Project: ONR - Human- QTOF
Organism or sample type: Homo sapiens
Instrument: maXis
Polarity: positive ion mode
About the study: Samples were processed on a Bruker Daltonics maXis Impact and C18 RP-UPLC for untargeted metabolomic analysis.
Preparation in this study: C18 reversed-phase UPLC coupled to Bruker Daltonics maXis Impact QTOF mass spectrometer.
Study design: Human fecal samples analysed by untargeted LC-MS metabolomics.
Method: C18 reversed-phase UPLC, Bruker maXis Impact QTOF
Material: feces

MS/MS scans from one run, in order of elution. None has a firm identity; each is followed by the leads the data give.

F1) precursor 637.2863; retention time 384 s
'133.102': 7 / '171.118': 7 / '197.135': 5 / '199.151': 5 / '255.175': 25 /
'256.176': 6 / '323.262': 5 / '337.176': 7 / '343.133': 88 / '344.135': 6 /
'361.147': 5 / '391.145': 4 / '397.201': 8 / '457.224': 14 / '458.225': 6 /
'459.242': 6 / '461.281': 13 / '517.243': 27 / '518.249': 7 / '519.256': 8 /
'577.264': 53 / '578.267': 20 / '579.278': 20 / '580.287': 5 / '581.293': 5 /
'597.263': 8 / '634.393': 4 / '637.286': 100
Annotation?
Ion formula probably C30H46NaO13+.
Peaks: 637.286: precursor; 461.281: C23H41O9+ (C7H5NaO4 lost); 457.224: C24H34NaO7+ (C6H12O6 lost); 397.201: C22H30NaO5+; 391.145: C13H27O13+; 337.176: C20H26NaO3+; 323.262: C20H35O3+; 255.175: C18H23O+; 199.151: C15H19+; 197.135: C15H17+; 171.118: C13H15+; 133.102: C10H13+

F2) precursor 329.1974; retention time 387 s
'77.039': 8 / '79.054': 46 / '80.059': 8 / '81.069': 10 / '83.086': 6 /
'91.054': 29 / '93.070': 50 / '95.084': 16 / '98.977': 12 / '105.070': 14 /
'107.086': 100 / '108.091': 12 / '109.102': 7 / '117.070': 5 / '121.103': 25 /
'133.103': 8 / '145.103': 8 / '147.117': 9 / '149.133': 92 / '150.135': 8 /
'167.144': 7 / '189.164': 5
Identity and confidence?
Likely formula C17H28O6 ([M+H]+, ion C17H29O6+). Likely class: Carboxylic acids and derivatives.
Peaks: 189.164: C14H21+ (C3H8O6 lost); 167.144: C11H19O+ (C6H10O5 lost); 149.133: C11H17+ (C6H12O6 lost); 147.117: C11H15+ (C6H14O6 lost); 145.103: C11H13+ (C6H16O6 lost); 121.103: C9H13+; 117.070: C9H9+; 109.102: C8H13+; 107.086: C8H11+; 105.070: C8H9+; 95.084: C7H11+; 93.070: C7H9+; 91.054: C7H7+; 83.086: C6H11+; 81.069: C6H9+; 79.054: C6H7+; 77.039: C6H5+

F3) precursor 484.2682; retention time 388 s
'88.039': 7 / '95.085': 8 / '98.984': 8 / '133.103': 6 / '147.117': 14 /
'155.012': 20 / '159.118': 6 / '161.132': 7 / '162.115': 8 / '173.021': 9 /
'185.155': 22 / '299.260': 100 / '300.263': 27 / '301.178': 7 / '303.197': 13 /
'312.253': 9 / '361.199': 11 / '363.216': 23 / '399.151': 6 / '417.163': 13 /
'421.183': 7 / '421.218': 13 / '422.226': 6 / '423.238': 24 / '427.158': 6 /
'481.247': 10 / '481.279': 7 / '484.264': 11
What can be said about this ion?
Probably LPS 15:0, C21H42NO9P, as [M+H]+.
Peaks: 484.264: precursor; 422.226: C19H37NO7P+ (C2H6O2 lost); 361.199: C14H34O8P+ (C7H9NO lost); 312.253: C18H34NO3+ (C3H9O6P lost); 303.197: C19H27O3+ (C2H16NO6P lost); 299.260: C18H35O3+ (C3H8NO6P lost); 185.155: C11H21O2+; 173.021: C3H10O6P+; 162.115: C7H16NO3+; 161.132: C12H17+; 159.118: C12H15+; 147.117: C11H15+; 133.103: C10H13+; 98.984: H4O4P+; 95.085: C7H11+; 88.039: C3H6NO2+

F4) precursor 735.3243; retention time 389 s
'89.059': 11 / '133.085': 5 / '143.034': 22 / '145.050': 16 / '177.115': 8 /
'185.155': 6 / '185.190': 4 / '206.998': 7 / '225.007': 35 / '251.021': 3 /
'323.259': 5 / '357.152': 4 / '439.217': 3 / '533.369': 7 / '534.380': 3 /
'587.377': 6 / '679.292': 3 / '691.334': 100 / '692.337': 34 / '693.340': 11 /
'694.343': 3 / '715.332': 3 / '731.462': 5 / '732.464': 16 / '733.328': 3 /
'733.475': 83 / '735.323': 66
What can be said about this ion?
Losses from the precursor: CO2 to 691.334. Small ions: 89.059 C4H9O2+.

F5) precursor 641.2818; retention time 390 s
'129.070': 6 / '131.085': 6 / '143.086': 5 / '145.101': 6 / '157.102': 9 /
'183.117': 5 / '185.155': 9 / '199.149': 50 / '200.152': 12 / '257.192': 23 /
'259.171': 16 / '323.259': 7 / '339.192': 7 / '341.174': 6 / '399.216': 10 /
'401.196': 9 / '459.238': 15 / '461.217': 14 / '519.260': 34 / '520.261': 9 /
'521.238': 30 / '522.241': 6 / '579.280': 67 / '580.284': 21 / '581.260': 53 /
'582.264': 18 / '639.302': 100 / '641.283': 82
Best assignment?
Losses from the precursor: C2H4O2 to 581.260, C6H12O6 to 461.217.

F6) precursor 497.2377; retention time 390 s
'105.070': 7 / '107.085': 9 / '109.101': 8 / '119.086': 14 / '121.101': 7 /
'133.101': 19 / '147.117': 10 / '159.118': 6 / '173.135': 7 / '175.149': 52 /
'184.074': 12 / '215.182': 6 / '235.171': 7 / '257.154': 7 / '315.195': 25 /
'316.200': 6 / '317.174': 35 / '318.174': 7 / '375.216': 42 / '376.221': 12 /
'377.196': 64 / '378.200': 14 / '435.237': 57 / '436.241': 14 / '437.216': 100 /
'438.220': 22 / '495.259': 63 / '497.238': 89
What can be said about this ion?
Ion formula probably C23H38NaO10+.
Peaks: 497.238: precursor; 435.237: C22H36NaO7+ (CH2O3 lost); 317.174: C17H26NaO4+ (C6H12O6 lost); 235.171: C15H23O2+; 215.182: C16H23+; 175.149: C13H19+; 159.118: C12H15+; 147.117: C11H15+; 133.101: C10H13+; 121.101: C9H13+; 119.086: C9H11+; 109.101: C8H13+; 107.085: C8H11+; 105.070: C8H9+

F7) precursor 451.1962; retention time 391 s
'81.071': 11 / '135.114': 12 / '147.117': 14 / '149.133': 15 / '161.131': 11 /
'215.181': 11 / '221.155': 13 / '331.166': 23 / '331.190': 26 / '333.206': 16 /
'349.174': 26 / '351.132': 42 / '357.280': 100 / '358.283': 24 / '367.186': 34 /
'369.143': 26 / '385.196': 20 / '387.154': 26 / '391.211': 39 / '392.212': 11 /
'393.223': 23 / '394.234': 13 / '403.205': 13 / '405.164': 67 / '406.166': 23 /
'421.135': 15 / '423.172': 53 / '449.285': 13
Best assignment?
Small ions: 81.071 C6H9+.

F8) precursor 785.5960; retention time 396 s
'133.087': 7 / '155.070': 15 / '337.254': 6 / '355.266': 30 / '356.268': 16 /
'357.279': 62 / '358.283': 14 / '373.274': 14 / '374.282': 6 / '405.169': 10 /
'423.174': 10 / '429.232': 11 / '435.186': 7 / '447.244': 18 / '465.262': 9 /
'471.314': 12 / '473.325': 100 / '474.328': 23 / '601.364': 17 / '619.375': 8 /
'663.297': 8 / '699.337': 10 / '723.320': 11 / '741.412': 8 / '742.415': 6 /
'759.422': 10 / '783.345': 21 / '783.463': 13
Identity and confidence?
Ion formula probably C48H81O8+.
Peaks: 473.325: C29H45O5+; 471.314: C29H43O5+; 429.232: C25H33O6+; 373.274: C24H37O3+; 357.279: C24H37O2+; 355.266: C24H35O2+; 337.254: C24H33O+; 155.070: C8H11O3+

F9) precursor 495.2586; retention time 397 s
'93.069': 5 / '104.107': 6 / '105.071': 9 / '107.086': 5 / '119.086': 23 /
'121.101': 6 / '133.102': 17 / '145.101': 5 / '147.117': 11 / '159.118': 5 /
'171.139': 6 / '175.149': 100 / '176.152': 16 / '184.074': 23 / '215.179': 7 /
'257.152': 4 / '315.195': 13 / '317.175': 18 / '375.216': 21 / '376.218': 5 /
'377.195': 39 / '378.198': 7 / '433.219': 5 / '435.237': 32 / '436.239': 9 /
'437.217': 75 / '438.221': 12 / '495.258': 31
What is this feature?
Likely formula C24H40O9 ([M+Na]+, ion C24H40NaO9+).
Peaks: 495.258: precursor; 317.175: C17H26NaO4+ (C7H14O5 lost); 315.195: C18H28NaO3+ (C6H12O6 lost); 175.149: C13H19+; 171.139: C10H19O2+; 159.118: C12H15+; 147.117: C11H15+; 145.101: C11H13+; 133.102: C10H13+; 121.101: C9H13+; 119.086: C9H11+; 107.086: C8H11+; 105.071: C8H9+

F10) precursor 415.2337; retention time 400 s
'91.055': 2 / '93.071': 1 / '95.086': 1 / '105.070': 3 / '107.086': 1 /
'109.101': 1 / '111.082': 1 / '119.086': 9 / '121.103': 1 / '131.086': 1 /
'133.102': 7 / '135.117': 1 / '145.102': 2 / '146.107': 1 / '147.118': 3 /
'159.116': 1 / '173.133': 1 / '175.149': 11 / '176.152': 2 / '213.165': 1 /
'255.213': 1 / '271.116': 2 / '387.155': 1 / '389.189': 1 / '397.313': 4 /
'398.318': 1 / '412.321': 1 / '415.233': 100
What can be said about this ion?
Likely formula C21H34O8 ([M+H]+, ion C21H35O8+).
Peaks: 415.233: precursor; 271.116: C13H19O6+ (C8H16O2 lost); 255.213: C19H27+ (C2H8O8 lost); 213.165: C16H21+; 175.149: C13H19+; 173.133: C13H17+; 159.116: C12H15+; 147.118: C11H15+; 145.102: C11H13+; 135.117: C10H15+; 133.102: C10H13+; 131.086: C10H11+; 121.103: C9H13+; 119.086: C9H11+; 111.082: C7H11O+; 109.101: C8H13+; 107.086: C8H11+; 105.070: C8H9+; 95.086: C7H11+; 93.071: C7H9+; 91.055: C7H7+
Possible structures for C21H34O8 [M+H]+ (probability): CC(=O)OC(C)C=CC1=C(C)CC(OC2OC(CO)C(O)C(O)C2O)CC1(C)C (in silico) (0.11); none of these (0.89)

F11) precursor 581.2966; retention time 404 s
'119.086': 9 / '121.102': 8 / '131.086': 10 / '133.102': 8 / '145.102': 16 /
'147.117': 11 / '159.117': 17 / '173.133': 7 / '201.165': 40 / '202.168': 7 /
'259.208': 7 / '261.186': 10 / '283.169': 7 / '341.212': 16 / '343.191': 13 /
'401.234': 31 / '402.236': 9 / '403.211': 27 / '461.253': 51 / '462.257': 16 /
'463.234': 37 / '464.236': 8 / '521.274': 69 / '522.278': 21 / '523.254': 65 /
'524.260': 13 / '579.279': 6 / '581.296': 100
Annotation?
Candidate ion formulas, none certain: C30H45O11+ (100% of fragment height). Losses from the precursor: C2H4O2 to 521.274, C6H12O6 to 401.234. Small ions: 121.102 C9H13+.

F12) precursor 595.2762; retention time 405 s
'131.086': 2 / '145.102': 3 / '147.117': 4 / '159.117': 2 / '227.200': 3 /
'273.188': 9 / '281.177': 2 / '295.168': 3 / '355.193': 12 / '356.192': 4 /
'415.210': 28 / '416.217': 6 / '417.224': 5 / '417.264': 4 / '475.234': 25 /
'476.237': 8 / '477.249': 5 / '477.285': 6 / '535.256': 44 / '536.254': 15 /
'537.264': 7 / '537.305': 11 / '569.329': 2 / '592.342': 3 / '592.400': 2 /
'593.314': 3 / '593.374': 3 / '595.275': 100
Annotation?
Candidate ion formulas, none certain: C28H44NaO12+ (88% of fragment height). Losses from the precursor: C2H4O2 to 535.256, C6H12O6 to 415.210. Small ions: 147.117 C11H15+.

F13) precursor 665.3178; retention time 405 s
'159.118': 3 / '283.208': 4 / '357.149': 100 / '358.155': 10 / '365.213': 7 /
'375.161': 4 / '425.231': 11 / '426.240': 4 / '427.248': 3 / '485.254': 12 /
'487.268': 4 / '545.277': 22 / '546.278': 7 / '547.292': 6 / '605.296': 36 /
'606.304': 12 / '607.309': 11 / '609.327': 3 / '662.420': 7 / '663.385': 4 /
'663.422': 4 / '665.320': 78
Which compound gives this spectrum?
Ion formula probably C32H50NaO13+.
Peaks: 665.320: precursor; 485.254: C26H38NaO7+ (C6H12O6 lost); 425.231: C24H34NaO5+; 283.208: C20H27O+

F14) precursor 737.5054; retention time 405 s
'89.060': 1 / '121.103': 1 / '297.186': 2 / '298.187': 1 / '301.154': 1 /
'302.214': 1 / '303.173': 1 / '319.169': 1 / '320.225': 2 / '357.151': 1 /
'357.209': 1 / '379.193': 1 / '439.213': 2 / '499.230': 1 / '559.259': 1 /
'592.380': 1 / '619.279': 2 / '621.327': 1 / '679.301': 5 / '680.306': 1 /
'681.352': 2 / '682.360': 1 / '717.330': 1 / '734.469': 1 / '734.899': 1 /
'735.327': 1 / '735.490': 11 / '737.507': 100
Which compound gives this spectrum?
Small ions: 121.103 C9H13+, 89.060 C4H9O2+.

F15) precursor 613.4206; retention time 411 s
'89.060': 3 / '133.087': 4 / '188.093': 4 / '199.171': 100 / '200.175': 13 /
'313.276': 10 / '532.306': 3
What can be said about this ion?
[M+H]+ of C30H60O12; best candidate, uncertain: CCCCCCCCCC(=O)OCCOCCOCCOCCOCCOCCOCCOCCOCCOCCO. Likely class: Fatty Acyls.
Peaks: 313.276: C19H37O3+; 199.171: C12H23O2+
Possible structures for C30H60O12 [M+H]+ (probability): CCCCCCCCCC(=O)OCCOCCOCCOCCOCCOCCOCCOCCOCCOCCO (0.67); none of these (0.33)

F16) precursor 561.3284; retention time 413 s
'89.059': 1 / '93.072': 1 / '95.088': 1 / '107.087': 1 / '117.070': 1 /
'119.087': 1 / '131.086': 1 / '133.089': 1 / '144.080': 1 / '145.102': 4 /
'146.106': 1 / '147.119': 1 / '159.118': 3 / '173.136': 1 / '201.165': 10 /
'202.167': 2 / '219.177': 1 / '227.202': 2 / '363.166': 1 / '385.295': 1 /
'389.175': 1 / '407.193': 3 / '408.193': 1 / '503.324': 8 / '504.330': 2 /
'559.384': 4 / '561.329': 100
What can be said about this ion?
Small ions: 107.087 C8H11+, 89.059 C4H9O2+.

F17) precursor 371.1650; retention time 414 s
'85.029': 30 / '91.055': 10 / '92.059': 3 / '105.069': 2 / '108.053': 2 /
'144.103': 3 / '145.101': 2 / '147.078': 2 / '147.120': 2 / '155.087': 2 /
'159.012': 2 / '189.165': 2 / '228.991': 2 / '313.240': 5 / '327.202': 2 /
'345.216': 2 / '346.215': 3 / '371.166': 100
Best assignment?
Candidate ion formulas, none certain: C17H27N2O5S+ (79% of fragment height).

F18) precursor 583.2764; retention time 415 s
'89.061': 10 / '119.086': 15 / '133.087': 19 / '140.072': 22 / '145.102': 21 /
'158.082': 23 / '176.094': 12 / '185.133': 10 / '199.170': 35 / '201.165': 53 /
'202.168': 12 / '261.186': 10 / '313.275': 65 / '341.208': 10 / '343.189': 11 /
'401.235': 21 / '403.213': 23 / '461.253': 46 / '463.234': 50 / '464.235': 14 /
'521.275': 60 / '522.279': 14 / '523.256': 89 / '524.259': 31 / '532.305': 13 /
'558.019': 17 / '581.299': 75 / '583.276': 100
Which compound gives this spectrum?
Ion formula probably C27H44NaO12+. A better scan would help confirm this.
Peaks: 583.276: precursor; 521.275: C26H42NaO9+ (CH2O3 lost); 403.213: C21H32NaO6+ (C6H12O6 lost); 343.189: C19H28NaO4+; 341.208: C20H30NaO3+; 313.275: C19H37O3+; 261.186: C17H25O2+; 201.165: C15H21+; 199.170: C12H23O2+; 185.133: C14H17+; 145.102: C11H13+; 133.087: C6H13O3+; 119.086: C9H11+; 89.061: C4H9O2+

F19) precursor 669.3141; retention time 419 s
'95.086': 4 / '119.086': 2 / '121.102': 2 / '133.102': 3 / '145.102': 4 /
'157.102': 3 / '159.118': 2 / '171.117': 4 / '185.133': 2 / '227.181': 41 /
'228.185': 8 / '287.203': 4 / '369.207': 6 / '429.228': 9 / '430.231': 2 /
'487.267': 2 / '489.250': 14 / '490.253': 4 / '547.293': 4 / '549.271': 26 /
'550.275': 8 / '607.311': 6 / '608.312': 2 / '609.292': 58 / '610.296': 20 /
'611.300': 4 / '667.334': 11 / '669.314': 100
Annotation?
Ion formula probably C31H50NaO14+. A better scan would help confirm this.
Peaks: 669.314: precursor; 607.311: C30H48NaO11+ (CH2O3 lost); 489.250: C25H38NaO8+ (C6H12O6 lost); 429.228: C23H34NaO6+; 369.207: C21H30NaO4+; 287.203: C19H27O2+; 227.181: C17H23+; 185.133: C14H17+; 171.117: C13H15+; 157.102: C12H13+; 145.102: C11H13+; 133.102: C10H13+; 95.086: C7H11+
